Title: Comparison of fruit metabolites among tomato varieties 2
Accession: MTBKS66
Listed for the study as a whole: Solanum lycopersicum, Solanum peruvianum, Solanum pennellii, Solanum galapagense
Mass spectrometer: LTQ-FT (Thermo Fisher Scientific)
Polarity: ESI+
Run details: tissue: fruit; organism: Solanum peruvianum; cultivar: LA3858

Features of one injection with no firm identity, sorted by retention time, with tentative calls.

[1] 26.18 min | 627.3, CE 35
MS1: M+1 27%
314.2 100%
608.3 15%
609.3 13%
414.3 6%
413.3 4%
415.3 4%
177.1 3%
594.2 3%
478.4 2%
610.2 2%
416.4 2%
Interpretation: Likely feruloyltyramine, COc1cc(C=CC(=O)NCCc2ccc(O)cc2)ccc1O or a close isomer (C18H19NO4, [2M+H]+). This ion alone may not settle the call. Confidence 0.75.

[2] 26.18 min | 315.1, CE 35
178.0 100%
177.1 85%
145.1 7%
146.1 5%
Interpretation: Best ion formula, uncertain: C18H20NO4+. The selected precursor is its M+1 isotope peak.

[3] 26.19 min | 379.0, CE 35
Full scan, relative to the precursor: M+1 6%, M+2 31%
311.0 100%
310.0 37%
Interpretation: Likely inorganic or metal-containing ion. A better scan would help confirm this. Confidence 0.78.

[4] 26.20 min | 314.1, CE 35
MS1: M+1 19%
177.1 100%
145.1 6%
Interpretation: Best ion formula, uncertain: C18H20NO4+. A better scan would help confirm this.

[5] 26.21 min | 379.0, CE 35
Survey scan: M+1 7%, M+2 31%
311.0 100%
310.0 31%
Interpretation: Likely inorganic or metal-containing ion. A better scan would help confirm this. Confidence 0.78.

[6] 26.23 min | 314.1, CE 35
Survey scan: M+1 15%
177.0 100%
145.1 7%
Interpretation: Best ion formula, uncertain: C18H20NO4+. A better scan would help confirm this.

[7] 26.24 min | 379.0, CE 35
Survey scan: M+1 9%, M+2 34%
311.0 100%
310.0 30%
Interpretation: Likely inorganic or metal-containing ion. A better scan would help confirm this. Confidence 0.78.

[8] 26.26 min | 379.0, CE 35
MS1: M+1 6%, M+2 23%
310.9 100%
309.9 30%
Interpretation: Likely inorganic or metal-containing ion. A better scan would help confirm this. Confidence 0.78.

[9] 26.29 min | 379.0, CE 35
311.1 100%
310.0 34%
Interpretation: Likely inorganic or metal-containing ion. A better scan would help confirm this. Confidence 0.78.

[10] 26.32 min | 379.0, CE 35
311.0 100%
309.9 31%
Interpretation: Likely inorganic or metal-containing ion. Confidence 0.80.

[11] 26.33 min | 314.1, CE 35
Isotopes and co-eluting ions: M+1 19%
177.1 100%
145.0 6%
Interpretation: Best ion formula, uncertain: C18H20NO4+. A better scan would help confirm this.

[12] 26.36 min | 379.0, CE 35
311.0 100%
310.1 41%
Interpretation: Likely inorganic or metal-containing ion. A better scan would help confirm this. Confidence 0.78.

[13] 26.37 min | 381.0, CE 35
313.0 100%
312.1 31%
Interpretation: Likely inorganic or metal-containing ion. A better scan would help confirm this. Confidence 0.78.

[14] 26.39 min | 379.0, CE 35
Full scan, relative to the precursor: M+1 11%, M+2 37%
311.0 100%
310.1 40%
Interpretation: Likely inorganic or metal-containing ion. A better scan would help confirm this. Confidence 0.78.

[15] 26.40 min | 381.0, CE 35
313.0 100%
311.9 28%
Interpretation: Likely inorganic or metal-containing ion. A better scan would help confirm this. Confidence 0.78.

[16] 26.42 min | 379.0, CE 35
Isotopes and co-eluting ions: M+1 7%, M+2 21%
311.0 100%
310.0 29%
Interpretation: Likely inorganic or metal-containing ion. A better scan would help confirm this. Confidence 0.78.

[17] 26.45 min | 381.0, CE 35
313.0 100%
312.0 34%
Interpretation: Likely inorganic or metal-containing ion. A better scan would help confirm this. Confidence 0.78.

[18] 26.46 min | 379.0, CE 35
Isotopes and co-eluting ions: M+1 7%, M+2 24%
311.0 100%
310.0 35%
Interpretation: Likely inorganic or metal-containing ion. A better scan would help confirm this. Confidence 0.78.

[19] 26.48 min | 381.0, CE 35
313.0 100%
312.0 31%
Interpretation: Likely inorganic or metal-containing ion. A better scan would help confirm this. Confidence 0.78.

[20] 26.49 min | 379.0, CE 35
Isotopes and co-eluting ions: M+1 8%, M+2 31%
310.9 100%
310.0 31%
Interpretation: Likely inorganic or metal-containing ion. A better scan would help confirm this. Confidence 0.78.

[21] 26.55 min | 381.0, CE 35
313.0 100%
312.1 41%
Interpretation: Likely inorganic or metal-containing ion. A better scan would help confirm this. Confidence 0.78.

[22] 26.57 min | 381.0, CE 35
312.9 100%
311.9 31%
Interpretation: Likely inorganic or metal-containing ion. A better scan would help confirm this. Confidence 0.78.

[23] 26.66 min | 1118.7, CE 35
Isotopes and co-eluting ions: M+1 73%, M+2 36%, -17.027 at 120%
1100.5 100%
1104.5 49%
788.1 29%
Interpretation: Best ion formula, uncertain: C60H96N9O11+. This ion alone may not settle the call.

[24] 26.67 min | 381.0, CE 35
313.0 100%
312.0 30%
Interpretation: Likely inorganic or metal-containing ion. A better scan would help confirm this. Confidence 0.78.

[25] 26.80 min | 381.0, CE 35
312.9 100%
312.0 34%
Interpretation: Likely inorganic or metal-containing ion. A better scan would help confirm this. Confidence 0.78.
